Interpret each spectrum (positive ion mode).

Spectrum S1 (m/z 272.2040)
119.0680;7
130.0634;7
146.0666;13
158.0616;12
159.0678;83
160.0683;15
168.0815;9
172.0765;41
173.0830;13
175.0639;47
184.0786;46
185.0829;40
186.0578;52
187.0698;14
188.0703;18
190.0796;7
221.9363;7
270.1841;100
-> Likely formula C18H25NO ([M+H]+, ion C18H26NO+). RT = 276 s

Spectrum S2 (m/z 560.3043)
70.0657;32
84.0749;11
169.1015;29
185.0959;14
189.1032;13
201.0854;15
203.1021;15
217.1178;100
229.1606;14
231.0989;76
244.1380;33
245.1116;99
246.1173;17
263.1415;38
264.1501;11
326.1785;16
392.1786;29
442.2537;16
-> Tentative composition C23H42N7O9+. Another ion of the same compound would help confirm this. RT = 131 s.
Annotated peaks: m/z 392.1786 C14H26N5O8+ | m/z 264.1501 C17H18N3+ | m/z 229.1606 C16H21O+ | m/z 189.1032 C11H13N2O+ | m/z 185.0959 C13H13O+ | m/z 169.1015 C13H13+ | m/z 70.0657 C4H8N+

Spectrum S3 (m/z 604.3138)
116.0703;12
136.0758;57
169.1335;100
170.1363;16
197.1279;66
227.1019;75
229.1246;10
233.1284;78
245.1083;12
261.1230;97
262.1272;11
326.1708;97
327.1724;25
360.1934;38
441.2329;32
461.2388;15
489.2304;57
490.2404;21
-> [M+H]+ of C29H42N6O8; a weak lead is CC(C)C(N)C(=O)N1CCCC1C(=O)NC(Cc1ccc(O)cc1)C(=O)N1CCCC1C(=O)NC(CCC(N)=O)C(=O)O or something close to it. The selected precursor is its M+1 isotope peak. RT = 135 s

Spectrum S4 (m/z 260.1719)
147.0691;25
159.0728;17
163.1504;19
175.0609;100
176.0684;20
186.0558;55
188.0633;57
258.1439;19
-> Probably not a sample metabolite as such: calcium adduct ion, CaC15H26N+. A better scan would help confirm this. RT = 364 s

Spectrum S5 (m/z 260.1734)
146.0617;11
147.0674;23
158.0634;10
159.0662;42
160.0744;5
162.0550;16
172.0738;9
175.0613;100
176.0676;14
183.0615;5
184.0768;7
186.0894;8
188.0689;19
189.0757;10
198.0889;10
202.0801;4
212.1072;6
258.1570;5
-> Probably not a sample metabolite as such: calcium adduct ion, CaC15H26N+. A better scan would help confirm this. RT = 216 s

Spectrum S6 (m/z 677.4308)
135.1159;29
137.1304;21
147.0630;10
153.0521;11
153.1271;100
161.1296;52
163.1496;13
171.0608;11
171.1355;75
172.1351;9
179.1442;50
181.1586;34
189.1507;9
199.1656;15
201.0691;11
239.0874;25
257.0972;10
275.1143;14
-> Tentative composition C42H58N2NaO4+. Another ion of the same compound would help confirm this. RT = 312 s.
Annotated peaks: m/z 275.1143 C16H16N2NaO+ | m/z 257.0972 C19H13O+ | m/z 239.0874 C19H11+ | m/z 181.1586 C12H21O+ | m/z 179.1442 C12H19O+ | m/z 172.1351 C9H18NO2+ | m/z 171.0608 C6H12NaO4+ | m/z 163.1496 C12H19+ | m/z 153.1271 C10H17O+ | m/z 153.0521 C6H10NaO3+

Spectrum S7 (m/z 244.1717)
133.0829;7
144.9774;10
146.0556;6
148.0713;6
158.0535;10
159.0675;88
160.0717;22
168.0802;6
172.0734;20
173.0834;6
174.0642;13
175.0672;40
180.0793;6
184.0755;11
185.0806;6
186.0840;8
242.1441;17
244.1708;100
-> Tentative composition C16H22NO+. A better scan would help confirm this. RT = 218 s

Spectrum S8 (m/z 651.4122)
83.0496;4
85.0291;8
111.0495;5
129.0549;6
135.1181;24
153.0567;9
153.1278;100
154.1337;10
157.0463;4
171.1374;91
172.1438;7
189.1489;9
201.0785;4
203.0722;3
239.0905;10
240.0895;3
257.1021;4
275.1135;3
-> Tentative composition C36H59O10+. A better scan would help confirm this. RT = 291 s.
Annotated peaks: m/z 257.1021 C12H17O6+ | m/z 239.0905 C12H15O5+ | m/z 189.1489 C10H21O3+ | m/z 171.1374 C10H19O2+ | m/z 153.1278 C10H17O+ | m/z 135.1181 C10H15+ | m/z 129.0549 C6H9O3+ | m/z 85.0291 C4H5O2+

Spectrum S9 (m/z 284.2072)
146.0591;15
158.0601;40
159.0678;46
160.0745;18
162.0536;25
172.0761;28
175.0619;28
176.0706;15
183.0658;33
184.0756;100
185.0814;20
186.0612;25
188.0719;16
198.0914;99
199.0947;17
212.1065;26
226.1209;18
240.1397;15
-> Probably not a sample metabolite as such: calcium adduct ion, CaC15H32O2+. A better scan would help confirm this. RT = 264 s

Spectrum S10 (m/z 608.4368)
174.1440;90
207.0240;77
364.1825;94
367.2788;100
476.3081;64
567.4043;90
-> Tentative composition C31H63NO8P+. A better scan would help confirm this. RT = 477 s

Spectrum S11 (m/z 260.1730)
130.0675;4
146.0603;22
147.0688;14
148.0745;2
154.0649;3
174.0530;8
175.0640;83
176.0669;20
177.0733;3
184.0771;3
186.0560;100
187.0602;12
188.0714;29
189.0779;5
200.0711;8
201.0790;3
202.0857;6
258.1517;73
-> Probably not a sample metabolite as such: calcium adduct ion, CaC15H26N+. A better scan would help confirm this. RT = 257 s

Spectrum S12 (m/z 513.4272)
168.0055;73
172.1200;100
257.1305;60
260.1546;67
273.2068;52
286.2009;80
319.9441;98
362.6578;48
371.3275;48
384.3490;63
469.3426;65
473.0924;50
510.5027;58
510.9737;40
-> [M+NH4]+ of C29H53NO5; a weak lead is Orlistat, CCCCCCCCCCCC(CC1OC(=O)C1CCCCCC)OC(=O)C(CC(C)C)NC=O or something close to it. RT = 432 s

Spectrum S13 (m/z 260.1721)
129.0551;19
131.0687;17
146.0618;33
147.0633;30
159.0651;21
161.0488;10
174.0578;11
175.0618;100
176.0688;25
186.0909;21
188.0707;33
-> Probably not a sample metabolite as such: calcium adduct ion, CaC15H26N+. A better scan would help confirm this. RT = 507 s

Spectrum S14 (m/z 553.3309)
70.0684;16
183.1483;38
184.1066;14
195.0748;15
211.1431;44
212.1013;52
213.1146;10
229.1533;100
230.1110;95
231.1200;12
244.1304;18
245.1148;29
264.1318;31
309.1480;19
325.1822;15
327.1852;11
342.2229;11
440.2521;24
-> Likely formula C26H44N6O7 ([M+H]+, ion C26H45N6O7+). RT = 142 s.
Annotated peaks: m/z 327.1852 C11H27N4O7+ | m/z 325.1822 C10H25N6O6+ | m/z 229.1533 C11H21N2O3+ | m/z 211.1431 C11H19N2O2+ | m/z 183.1483 C10H19N2O+

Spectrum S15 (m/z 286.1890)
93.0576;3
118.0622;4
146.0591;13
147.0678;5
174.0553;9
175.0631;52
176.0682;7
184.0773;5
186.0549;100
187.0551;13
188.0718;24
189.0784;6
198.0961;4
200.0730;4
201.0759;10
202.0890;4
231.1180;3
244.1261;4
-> Probably not a sample metabolite as such: calcium adduct ion, CaC15H29NNa+. RT = 305 s

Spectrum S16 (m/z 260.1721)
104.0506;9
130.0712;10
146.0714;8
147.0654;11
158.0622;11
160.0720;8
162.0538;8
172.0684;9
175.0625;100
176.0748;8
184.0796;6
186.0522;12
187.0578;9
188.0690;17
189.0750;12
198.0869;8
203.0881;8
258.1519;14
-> Probably not a sample metabolite as such: calcium adduct ion, CaC15H26N+. A better scan would help confirm this. RT = 428 s

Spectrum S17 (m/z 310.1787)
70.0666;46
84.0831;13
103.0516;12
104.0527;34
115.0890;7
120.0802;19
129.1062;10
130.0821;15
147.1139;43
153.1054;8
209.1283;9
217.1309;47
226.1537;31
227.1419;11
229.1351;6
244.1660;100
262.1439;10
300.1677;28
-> Tentative composition C15H24N3O4+. The call may need more than this one scan. RT = 141 s.
Annotated peaks: m/z 244.1660 C11H22N3O3+ | m/z 229.1351 C14H17N2O+ | m/z 226.1537 C11H20N3O2+ | m/z 209.1283 C11H17N2O2+ | m/z 147.1139 C6H15N2O2+ | m/z 120.0802 C8H10N+ | m/z 103.0516 C3H7N2O2+ | m/z 70.0666 C4H8N+
Ranked candidates for C15H23N3O4 [M+H]+: Pro-Pro-Pro, O=C(O)C1CCCN1C(=O)C1CCCN1C(=O)C1CCCN1: 0.41 | none of these: 0.59

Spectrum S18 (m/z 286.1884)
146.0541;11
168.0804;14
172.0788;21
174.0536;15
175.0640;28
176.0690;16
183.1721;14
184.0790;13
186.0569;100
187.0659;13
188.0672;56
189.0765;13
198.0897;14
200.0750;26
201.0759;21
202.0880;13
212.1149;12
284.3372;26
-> Probably not a sample metabolite as such: calcium adduct ion, CaC17H28N+. A better scan would help confirm this. RT = 509 s

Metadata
Organism: Pseudomonas aeruginosa
Instrument: microTOF LC
Genotype: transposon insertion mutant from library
Extract: ethyl acetate/methanol
Strain: PA14
Title: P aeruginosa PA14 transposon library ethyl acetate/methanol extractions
